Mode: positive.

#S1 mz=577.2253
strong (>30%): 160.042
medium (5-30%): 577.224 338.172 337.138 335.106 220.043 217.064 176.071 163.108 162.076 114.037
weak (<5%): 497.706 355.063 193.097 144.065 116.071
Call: Low-mass fragments fit 163.108 C6H15N2O3+, 162.076 C6H12NO4+. Observed at 5.4 min.

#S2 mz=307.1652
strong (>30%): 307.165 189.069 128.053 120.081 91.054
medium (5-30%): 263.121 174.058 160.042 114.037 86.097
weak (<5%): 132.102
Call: Ion C16H23N2O4+, likely [M+H]+ of C16H22N2O4; structure open. Class: Carboxylic acids and derivatives. Observed at 5.5 min.
Peaks:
  307.165 = C16H23N2O4+ (precursor)
  189.069 = C15H9+
  132.102 = C6H14NO2+
  120.081 = C8H10N+
  91.054 = C7H7+
  86.097 = C5H12N+

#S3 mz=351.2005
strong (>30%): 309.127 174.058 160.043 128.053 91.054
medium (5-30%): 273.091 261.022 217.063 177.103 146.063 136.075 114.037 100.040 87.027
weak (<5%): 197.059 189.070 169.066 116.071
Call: Low-mass fragments fit 136.075 C8H10NO+, 100.040 C4H6NO2+, 91.054 C7H7+. Possible markers: 91.054 (benzyl or tropylium). Observed at 5.5 min.

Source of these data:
Organism or sample type: Mus musculus
Mass spectrometer: impact II
Preparation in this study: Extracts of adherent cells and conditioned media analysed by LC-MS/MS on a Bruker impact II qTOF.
Time: 0 h post exposure
Strain: LA-4
Material: conditioned medium
Project: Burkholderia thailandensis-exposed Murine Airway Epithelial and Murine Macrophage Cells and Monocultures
